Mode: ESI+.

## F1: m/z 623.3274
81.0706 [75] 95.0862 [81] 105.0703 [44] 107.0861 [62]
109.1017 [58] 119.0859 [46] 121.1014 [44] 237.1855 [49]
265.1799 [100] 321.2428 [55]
Formula candidates: C29H51O14+ (87% of fragment height); C42H43N2O3+ (83% of fragment height). If right, neutral C29H50O14, [M+H]+. Assuming C29H51O14+: peaks explained: 321.2428 C20H33O3+, 265.1799 C16H25O3+, 109.1017 C8H13+, 107.0861 C8H11+, 95.0862 C7H11+, 81.0706 C6H9+. CE 27.5.

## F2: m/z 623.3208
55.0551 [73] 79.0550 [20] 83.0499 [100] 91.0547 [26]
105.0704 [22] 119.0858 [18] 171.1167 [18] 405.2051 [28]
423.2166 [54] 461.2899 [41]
Tentative composition C36H47O9+. (p = 0.70). CE 27.5.

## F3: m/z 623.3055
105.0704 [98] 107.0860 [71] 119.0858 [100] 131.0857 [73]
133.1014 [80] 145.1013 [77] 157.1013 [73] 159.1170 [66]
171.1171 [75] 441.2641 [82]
Assigned ions: 441.2641 C27H37O5+, 119.0858 C9H11+, 105.0704 C8H9+. Tentative composition C32H47O12+. (p = 0.82). CE 27.5.

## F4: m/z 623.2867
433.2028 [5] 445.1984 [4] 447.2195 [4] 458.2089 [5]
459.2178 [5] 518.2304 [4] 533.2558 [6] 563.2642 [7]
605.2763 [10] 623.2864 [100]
Fragment formulas: 605.2763 C36H37N4O5+, 533.2558 C33H33N4O3+, 458.2089 C27H28N3O4+. Tentative composition C36H39N4O6+. (p = 0.63). CE 27.5.

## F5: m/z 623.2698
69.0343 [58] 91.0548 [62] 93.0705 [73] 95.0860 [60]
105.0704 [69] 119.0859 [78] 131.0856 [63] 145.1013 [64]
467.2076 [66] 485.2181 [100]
Peaks explained: 485.2181 C27H33O8+, 119.0859 C9H11+. Ion C31H43O13+, likely [M+H]+ of C31H42O13; structure open. (p = 0.80). CE 27.5.

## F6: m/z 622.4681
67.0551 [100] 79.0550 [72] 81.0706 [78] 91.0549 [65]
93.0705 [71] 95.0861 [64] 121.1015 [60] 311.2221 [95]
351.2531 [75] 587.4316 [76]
Peaks explained: 587.4316 C36H59O6+, 311.2221 C18H31O4+, 81.0706 C6H9+, 67.0551 C5H7+. Tentative composition C36H64NO7+. (p = 0.84). CE 27.5.

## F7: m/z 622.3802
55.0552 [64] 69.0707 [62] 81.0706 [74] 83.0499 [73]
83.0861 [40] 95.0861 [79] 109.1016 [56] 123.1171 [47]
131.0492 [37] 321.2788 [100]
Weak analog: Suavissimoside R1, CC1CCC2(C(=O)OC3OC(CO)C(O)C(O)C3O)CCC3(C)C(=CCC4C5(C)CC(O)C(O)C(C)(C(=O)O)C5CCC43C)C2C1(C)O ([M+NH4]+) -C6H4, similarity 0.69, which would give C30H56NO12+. Formula candidates: C30H56NO12+ (84% of fragment height). Assuming C30H56NO12+: assigned ions: 321.2788 C21H37O2+, 95.0861 C7H11+, 81.0706 C6H9+. CE 27.5.

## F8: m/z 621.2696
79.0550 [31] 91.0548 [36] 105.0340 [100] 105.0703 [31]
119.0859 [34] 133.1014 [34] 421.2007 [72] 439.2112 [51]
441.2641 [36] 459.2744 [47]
Peaks explained: 441.2641 C27H37O5+, 421.2007 C26H29O5+, 105.0340 C7H5O+, 91.0548 C7H7+. Ion C35H41O10+, likely [M+H]+ of C35H40O10; structure open. (p = 0.80). CE 27.5.

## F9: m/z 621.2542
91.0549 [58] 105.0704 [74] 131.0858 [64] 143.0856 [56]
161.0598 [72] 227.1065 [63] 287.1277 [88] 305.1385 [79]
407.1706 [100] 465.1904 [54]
Tentative composition C31H41O13+. (p = 0.85). CE 27.5.

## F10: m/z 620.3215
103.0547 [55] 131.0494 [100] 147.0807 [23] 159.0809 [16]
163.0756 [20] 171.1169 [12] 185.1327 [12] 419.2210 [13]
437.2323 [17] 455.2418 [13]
Fragments: 147.0807 C10H11O+, 131.0494 C9H7O+, 103.0547 C8H7+. Ion C36H46NO8+, likely [M+NH4]+ of C36H42O8; structure open. Class: Prenol lipids. (p = 0.77). CE 27.5.
Candidates for C36H42O8 [M+NH4]+, with the chance of each: Ohchinin, COC(=O)CC1C2(C)C3=C(C)C(c4ccoc4)CC3OC2C2OCC3(C)C(O)CC(OC(=O)C=Cc4ccccc4)C1(C)C23, p=0.44 | CC12CCC3C(C=C(CO)C(=O)C(OC(=O)C=Cc4ccccc4)CC(COC(=O)c4ccccc4)C(O)CC1O2)C3(C)C, p=0.06 | none of these, p=0.50

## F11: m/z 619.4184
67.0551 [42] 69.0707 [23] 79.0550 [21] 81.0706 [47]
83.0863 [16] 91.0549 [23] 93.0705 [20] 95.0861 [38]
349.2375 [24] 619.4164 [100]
Low-mass fragments fit 95.0861 C7H11+, 91.0549 C7H7+, 81.0706 C6H9+. Possible markers: 91.0549 (benzyl or tropylium). CE 27.5.

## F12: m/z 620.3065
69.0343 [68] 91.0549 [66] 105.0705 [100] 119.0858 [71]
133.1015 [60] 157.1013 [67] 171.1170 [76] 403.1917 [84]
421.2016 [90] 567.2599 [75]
Fragment formulas: 567.2599 C32H39O9+, 171.1170 C13H15+, 119.0858 C9H11+, 105.0705 C8H9+. Tentative composition C32H46NO11+. (p = 0.81). CE 27.5.

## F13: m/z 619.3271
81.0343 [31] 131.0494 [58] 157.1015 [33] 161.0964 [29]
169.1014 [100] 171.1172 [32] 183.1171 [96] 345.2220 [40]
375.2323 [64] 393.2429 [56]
Fragments: 393.2429 C26H33O3+, 375.2323 C26H31O2+, 345.2220 C25H29O+, 183.1171 C14H15+, 169.1014 C13H13+, 131.0494 C9H7O+. Ion C37H47O8+, likely [M+H]+ of C37H46O8; structure open. (p = 0.77). CE 27.5.

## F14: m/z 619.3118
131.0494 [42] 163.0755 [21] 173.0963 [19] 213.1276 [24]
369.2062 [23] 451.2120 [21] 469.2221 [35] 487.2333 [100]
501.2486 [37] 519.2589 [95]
Fragment formulas: 519.2589 C28H39O9+, 487.2333 C27H35O8+, 131.0494 C9H7O+. Tentative composition C33H47O11+. (p = 0.60). CE 27.5.

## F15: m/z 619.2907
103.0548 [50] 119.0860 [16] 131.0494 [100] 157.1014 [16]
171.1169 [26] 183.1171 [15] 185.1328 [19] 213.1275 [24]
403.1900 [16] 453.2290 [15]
Peaks explained: 171.1169 C13H15+, 131.0494 C9H7O+, 103.0548 C8H7+. Ion C36H43O9+, likely [M+H]+ of C36H42O9; structure open. Class: Prenol lipids. (p = 0.84). CE 27.5.
Candidates for C36H42O9 [M+H]+, with the chance of each: COC(=O)CC1C2(C)C3=C(C)C(C4=CCOC4=O)CC3OC2C2OCC3(C)C(O)CC(OC(=O)C=Cc4ccccc4)C1(C)C23, p=0.10 | none of these, p=0.90

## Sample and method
Study organism: Melia azedarach
Acquired on: Q Exactive
Dataset: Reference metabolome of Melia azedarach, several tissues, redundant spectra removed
